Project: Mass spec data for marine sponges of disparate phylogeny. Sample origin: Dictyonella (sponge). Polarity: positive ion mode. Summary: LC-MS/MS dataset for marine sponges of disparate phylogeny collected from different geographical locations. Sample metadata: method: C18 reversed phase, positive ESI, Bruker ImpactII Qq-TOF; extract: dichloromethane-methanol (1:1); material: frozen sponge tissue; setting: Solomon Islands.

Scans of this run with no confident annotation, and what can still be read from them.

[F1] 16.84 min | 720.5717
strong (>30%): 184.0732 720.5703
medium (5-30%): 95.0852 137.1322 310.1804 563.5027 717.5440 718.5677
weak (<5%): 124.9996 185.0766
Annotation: Low-mass fragments fit 95.0852 C7H11+. No formula scored well. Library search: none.

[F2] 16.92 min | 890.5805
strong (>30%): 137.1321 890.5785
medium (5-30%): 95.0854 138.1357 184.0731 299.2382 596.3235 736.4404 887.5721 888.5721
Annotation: Low-mass fragments fit 95.0854 C7H11+. No formula scored well. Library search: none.

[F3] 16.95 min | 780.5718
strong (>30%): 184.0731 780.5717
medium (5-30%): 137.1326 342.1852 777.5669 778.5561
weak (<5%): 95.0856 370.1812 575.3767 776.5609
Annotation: Low-mass fragments fit 95.0856 C7H11+. No formula scored well. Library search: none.

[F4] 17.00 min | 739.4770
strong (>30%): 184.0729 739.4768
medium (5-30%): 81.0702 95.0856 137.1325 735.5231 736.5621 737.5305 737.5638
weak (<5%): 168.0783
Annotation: Low-mass fragments fit 95.0856 C7H11+, 81.0702 C6H9+. No formula scored well. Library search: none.

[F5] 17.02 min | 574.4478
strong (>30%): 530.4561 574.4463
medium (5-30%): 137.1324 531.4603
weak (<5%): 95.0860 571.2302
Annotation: Neutral losses: CO2 to 530.4561. Low-mass fragments fit 95.0860 C7H11+. No formula scored well. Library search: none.

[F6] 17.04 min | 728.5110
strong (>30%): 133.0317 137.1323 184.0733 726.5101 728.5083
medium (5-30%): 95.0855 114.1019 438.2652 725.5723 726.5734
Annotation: Low-mass fragments fit 95.0855 C7H11+. No formula scored well. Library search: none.

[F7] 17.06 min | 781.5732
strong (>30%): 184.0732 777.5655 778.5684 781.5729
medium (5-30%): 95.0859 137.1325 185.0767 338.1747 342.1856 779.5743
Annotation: Low-mass fragments fit 95.0859 C7H11+. No formula scored well. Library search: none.

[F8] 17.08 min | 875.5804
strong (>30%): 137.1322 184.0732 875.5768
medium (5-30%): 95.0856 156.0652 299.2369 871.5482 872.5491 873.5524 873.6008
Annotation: Low-mass fragments fit 95.0856 C7H11+. No formula scored well. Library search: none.

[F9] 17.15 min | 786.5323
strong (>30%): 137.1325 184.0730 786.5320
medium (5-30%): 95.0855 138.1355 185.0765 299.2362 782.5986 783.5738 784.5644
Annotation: Low-mass fragments fit 95.0855 C7H11+. No formula scored well. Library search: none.

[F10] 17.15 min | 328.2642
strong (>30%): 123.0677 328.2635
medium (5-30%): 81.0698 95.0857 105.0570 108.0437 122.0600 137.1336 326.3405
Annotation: Low-mass fragments fit 95.0857 C7H11+, 81.0698 C6H9+. Tentative formulas, best first: C22H34NO+ 0.88. The first would be C22H33NO as [M+H]+. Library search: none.

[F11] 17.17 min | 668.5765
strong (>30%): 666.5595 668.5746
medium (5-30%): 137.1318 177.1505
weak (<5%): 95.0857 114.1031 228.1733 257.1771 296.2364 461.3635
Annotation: Tentative formulas, best first: C47H74NO+ 0.28. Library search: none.

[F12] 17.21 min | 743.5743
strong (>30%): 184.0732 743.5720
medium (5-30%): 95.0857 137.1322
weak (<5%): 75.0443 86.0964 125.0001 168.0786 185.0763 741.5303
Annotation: Low-mass fragments fit 95.0857 C7H11+. No formula scored well. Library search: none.

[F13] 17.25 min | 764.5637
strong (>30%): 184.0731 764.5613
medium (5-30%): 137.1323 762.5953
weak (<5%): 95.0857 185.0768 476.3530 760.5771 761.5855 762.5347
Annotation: Ion formula probably C44H79NO7P+. A better scan would help confirm this. (p = 0.72)

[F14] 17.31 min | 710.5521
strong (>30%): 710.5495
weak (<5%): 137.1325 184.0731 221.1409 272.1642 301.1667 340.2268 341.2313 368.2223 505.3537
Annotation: Tentative formulas, best first: C41H77NO6P+ 0.09. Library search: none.

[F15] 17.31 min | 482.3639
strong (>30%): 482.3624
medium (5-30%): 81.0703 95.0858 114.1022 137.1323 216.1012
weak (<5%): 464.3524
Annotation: Neutral losses: H2O to 464.3524. Low-mass fragments fit 95.0858 C7H11+, 81.0703 C6H9+. No formula scored well. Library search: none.

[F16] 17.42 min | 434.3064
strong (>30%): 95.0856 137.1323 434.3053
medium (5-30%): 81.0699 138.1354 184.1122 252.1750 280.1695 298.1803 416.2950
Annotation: Neutral losses: H2O to 416.2950. Likely formula C29H39NO2 ([M+H]+, ion C29H40NO2+). (p = 0.86)

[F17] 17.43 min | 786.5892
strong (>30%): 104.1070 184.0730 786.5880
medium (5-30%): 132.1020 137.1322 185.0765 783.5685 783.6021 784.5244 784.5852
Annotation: Low-mass fragments fit 104.1070 C5H14NO+. No formula scored well. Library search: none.

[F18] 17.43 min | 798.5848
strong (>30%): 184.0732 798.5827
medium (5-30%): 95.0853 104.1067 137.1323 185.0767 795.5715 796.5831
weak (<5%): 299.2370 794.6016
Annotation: Low-mass fragments fit 104.1067 C5H14NO+, 95.0853 C7H11+. No formula scored well. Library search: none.

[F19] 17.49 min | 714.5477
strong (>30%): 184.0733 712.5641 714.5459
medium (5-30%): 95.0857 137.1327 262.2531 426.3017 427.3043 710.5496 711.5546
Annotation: Low-mass fragments fit 95.0857 C7H11+. No formula scored well. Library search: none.

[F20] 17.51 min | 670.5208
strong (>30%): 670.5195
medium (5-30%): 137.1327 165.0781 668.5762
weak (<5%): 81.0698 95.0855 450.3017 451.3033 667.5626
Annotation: Low-mass fragments fit 95.0855 C7H11+, 81.0698 C6H9+. No formula scored well. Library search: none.

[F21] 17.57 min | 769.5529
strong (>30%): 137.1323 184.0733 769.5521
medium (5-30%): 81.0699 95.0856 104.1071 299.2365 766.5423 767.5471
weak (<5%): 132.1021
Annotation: Low-mass fragments fit 104.1071 C5H14NO+, 95.0856 C7H11+, 81.0699 C6H9+. No formula scored well. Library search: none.

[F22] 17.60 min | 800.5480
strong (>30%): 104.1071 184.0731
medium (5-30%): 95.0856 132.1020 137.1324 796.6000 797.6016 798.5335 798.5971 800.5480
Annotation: Low-mass fragments fit 104.1071 C5H14NO+, 95.0856 C7H11+. No formula scored well. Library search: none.

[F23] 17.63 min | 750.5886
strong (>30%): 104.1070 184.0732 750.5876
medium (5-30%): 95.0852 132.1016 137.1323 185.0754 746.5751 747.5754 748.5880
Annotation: Low-mass fragments fit 104.1070 C5H14NO+, 95.0852 C7H11+. No formula scored well. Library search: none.

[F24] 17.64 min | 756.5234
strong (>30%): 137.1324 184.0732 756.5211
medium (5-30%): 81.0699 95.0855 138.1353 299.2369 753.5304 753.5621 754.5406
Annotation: Low-mass fragments fit 95.0855 C7H11+, 81.0699 C6H9+. No formula scored well. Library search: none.

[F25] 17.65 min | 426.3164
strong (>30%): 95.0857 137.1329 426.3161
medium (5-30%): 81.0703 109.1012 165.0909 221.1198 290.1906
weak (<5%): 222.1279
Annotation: Low-mass fragments fit 109.1012 C8H13+, 95.0857 C7H11+, 81.0703 C6H9+. Tentative formulas, best first: C31H40N+ 0.72. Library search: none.

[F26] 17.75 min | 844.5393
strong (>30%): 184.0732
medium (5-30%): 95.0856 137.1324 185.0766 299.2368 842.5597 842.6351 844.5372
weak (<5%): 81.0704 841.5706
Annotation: Low-mass fragments fit 95.0856 C7H11+. No formula scored well. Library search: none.

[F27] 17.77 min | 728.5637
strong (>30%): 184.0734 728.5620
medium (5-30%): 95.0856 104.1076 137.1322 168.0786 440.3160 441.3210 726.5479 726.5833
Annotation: Low-mass fragments fit 104.1076 C5H14NO+, 95.0856 C7H11+. Tentative formulas, best first: C41H79NO7P+ 0.10. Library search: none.

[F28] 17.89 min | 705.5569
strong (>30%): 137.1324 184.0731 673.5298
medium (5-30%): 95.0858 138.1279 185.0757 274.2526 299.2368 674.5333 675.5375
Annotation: Neutral losses: CH4O to 673.5298. Ion formula probably C38H78N2O7P+. (p = 0.58)

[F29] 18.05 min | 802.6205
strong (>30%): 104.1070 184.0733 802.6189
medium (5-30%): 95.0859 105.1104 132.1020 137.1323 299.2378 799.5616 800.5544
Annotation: Low-mass fragments fit 104.1070 C5H14NO+, 95.0859 C7H11+. No formula scored well. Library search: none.

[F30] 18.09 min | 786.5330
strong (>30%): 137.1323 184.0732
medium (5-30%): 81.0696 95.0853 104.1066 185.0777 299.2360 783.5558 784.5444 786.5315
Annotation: Low-mass fragments fit 104.1066 C5H14NO+, 95.0853 C7H11+, 81.0696 C6H9+. No formula scored well. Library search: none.

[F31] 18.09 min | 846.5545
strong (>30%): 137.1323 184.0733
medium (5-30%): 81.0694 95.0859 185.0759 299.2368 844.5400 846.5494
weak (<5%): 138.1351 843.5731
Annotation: Low-mass fragments fit 95.0859 C7H11+. No formula scored well. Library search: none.

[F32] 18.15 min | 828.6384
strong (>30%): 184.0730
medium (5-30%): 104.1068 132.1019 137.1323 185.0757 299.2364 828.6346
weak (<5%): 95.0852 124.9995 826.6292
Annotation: Ion formula probably C47H89NO8P+.

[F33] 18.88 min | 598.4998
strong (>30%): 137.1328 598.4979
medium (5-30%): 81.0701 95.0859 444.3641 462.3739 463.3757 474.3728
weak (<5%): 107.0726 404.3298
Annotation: Low-mass fragments fit 95.0859 C7H11+, 81.0701 C6H9+. Tentative formulas, best first: C42H64NO+ 0.49. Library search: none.

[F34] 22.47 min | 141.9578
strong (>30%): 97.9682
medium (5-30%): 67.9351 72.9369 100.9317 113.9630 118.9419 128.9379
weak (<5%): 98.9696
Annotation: Likely inorganic or metal-containing ion. (p = 0.80)

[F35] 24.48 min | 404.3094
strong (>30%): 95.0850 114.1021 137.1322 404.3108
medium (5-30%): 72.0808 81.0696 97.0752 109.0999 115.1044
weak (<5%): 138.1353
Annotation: Low-mass fragments fit 81.0696 C6H9+, 72.0808 C4H10N+. Tentative formulas, best first: C24H42N3S+ 0.37. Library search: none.

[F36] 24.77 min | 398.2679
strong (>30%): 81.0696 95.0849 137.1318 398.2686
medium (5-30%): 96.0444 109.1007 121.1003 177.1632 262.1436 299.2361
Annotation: Likely formula C25H35NO3 ([M+H]+, ion C25H36NO3+). Class: Prenol lipids. (p = 0.77)
